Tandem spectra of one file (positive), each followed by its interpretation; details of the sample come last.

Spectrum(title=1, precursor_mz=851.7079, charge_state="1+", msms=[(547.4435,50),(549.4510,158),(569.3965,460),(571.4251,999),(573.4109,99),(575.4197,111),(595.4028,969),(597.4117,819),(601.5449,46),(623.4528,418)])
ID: The ion is C53H96NaO6+. A better scan would help confirm this. Much of the strong signal is not assigned to this ion. RT 27.1 min.

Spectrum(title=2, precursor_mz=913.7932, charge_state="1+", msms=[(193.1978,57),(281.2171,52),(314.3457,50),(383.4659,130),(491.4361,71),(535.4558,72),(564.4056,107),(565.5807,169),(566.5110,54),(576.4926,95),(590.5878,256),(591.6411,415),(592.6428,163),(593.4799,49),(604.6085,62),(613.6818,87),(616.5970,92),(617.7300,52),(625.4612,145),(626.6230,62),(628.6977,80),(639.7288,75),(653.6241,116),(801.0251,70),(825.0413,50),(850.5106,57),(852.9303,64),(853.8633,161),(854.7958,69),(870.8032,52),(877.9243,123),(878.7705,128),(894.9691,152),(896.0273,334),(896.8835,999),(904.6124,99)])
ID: Ion formula probably C57H105N2O6+. This ion alone may not settle the call. RT 27.2 min.

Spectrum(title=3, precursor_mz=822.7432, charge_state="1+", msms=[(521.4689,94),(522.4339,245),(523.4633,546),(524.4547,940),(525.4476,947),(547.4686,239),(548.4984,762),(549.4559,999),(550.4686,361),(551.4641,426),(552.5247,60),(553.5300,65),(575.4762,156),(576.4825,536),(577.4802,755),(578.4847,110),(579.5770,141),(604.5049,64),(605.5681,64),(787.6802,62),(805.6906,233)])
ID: Ion formula probably C51H98NO6+. What was isolated is the M+2 isotope of that ion. RT 27.2 min.

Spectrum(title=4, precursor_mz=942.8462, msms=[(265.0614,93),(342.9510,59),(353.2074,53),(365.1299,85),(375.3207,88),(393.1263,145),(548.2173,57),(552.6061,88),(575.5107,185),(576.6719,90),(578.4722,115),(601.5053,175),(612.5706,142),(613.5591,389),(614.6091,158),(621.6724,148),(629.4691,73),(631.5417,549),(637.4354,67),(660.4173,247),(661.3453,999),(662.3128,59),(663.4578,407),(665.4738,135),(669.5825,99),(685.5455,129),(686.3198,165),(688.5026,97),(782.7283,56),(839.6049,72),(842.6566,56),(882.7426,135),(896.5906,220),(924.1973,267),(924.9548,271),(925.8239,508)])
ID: The ion is C60H112NO6+. RT 27.2 min.

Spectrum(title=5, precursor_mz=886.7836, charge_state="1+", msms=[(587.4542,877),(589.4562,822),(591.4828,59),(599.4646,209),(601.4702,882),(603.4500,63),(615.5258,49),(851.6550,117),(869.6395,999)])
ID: Ion formula probably C56H104NO6+. Much of the strong signal is not assigned to this ion. RT 27.4 min.

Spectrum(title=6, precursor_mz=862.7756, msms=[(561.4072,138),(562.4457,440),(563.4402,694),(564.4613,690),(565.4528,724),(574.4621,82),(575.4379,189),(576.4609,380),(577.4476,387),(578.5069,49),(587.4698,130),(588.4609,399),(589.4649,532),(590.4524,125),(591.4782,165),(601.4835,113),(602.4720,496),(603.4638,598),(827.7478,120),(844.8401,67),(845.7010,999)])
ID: The ion is C54H102NO6+. What was isolated is the M+2 isotope of that ion. RT 27.4 min.

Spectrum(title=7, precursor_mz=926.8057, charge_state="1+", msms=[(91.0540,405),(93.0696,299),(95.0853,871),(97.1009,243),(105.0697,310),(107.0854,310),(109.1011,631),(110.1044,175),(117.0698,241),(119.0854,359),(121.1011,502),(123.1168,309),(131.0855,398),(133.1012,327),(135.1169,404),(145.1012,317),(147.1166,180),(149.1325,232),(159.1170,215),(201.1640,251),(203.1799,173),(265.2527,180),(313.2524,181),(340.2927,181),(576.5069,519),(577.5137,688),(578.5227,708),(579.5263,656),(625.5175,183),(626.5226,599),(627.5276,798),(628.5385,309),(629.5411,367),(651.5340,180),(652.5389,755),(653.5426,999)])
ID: The ion is C59H106NO6+. Likely class: Glycerolipids. What was isolated is the M+2 isotope of that ion. Confidence 0.96. RT 27.4 min.

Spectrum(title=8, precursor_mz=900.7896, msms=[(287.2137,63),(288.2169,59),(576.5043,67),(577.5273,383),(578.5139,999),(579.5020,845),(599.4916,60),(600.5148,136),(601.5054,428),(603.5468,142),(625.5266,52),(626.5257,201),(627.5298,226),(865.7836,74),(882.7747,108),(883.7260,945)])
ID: The ion is C57H104NO6+. Likely class: Glycerolipids. What was isolated is the M+2 isotope of that ion. Confidence 0.93. RT 27.5 min.

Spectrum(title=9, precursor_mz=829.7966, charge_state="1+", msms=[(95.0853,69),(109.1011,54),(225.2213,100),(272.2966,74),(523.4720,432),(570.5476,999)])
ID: By mass alone: 109.1011 C8H13+, 95.0853 C7H11+. Formula: undetermined. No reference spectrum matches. RT 27.5 min.

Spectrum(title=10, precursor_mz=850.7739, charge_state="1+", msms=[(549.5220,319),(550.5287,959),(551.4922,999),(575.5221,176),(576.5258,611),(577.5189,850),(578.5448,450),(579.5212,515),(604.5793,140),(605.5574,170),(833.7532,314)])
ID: Ion formula probably C53H102NO6+. What was isolated is the M+2 isotope of that ion. Confidence 0.88. RT 27.6 min.

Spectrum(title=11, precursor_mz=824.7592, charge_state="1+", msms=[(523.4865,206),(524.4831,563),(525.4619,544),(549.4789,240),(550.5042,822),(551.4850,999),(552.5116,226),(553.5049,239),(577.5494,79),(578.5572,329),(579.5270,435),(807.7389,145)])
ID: Ion formula probably C51H100NO6+. What was isolated is the M+2 isotope of that ion. RT 27.6 min.

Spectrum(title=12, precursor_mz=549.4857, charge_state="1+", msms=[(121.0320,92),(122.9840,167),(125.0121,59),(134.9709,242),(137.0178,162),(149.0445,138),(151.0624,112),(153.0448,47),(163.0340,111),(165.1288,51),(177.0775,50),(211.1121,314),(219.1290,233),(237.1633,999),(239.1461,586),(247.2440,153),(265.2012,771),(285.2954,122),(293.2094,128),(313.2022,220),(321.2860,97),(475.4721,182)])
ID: The ion is C35H65O4+. A better scan would help confirm this. Much of the strong signal is not assigned to this ion. RT 27.6 min.

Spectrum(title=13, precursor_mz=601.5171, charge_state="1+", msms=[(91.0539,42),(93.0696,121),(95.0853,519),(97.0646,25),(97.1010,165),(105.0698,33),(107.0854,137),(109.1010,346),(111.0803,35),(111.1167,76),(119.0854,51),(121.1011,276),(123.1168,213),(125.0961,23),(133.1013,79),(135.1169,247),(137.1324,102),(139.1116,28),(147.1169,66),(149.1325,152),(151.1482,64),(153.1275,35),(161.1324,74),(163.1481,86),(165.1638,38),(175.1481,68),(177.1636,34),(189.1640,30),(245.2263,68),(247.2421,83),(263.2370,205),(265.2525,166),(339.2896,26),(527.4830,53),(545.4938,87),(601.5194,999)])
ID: Likely formula C39H70O5 ([M+H-H2O]+, ion C39H69O4+). Confidence 0.85. RT 27.6 min.
Peak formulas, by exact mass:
- 91.0539: C7H7+
- 93.0696: C7H9+
- 95.0853: C7H11+
- 97.0646: C6H9O+
- 97.1010: C7H13+
- 105.0698: C8H9+
- 107.0854: C8H11+
- 109.1010: C8H13+
- 111.0803: C7H11O+
- 111.1167: C8H15+
- 119.0854: C9H11+
- 121.1011: C9H13+
- 123.1168: C9H15+
- 125.0961: C8H13O+
- 133.1013: C10H13+
- 135.1169: C10H15+
- 137.1324: C10H17+
- 139.1116: C9H15O+
- 147.1169: C11H15+
- 149.1325: C11H17+
- 151.1482: C11H19+
- 153.1275: C10H17O+
- 161.1324: C12H17+
- 163.1481: C12H19+
- 165.1638: C12H21+
- 175.1481: C13H19+
- 177.1636: C13H21+
- 189.1640: C14H21+
- 245.2263: C18H29+
- 247.2421: C18H31+
- 263.2370: C18H31O+
- 265.2525: C18H33O+
- 339.2896: C21H39O3+
- 527.4830: C36H63O2+ (loss of C3H6O2)
- 545.4938: C36H65O3+ (loss of C3H4O)
- 601.5194: C39H69O4+ precursor

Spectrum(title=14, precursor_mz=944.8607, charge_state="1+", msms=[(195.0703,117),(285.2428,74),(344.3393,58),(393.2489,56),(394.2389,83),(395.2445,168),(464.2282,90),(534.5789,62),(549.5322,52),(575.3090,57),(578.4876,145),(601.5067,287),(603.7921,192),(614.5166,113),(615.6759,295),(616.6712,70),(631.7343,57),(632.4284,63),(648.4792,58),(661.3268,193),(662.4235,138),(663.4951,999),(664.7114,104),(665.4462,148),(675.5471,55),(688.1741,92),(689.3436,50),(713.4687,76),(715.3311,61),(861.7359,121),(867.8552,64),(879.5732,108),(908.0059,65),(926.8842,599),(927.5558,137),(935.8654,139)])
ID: Ion formula probably C60H114NO6+. Much of the strong signal is not assigned to this ion. RT 27.7 min.

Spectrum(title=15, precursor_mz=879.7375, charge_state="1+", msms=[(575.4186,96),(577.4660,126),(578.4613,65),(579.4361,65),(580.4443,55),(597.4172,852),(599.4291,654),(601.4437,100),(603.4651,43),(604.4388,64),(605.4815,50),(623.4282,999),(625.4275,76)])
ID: Ion formula probably C55H100NaO6+. A better scan would help confirm this. RT 27.7 min.

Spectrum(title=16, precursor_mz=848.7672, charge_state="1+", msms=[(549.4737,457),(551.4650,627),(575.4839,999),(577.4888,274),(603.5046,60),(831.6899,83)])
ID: The ion is C53H102NO6+. A better scan would help confirm this. Much of the strong signal is not assigned to this ion. RT 27.7 min.

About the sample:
Source: Homo sapiens
Mass spectrometer: LTQ Velos ETD
Sample: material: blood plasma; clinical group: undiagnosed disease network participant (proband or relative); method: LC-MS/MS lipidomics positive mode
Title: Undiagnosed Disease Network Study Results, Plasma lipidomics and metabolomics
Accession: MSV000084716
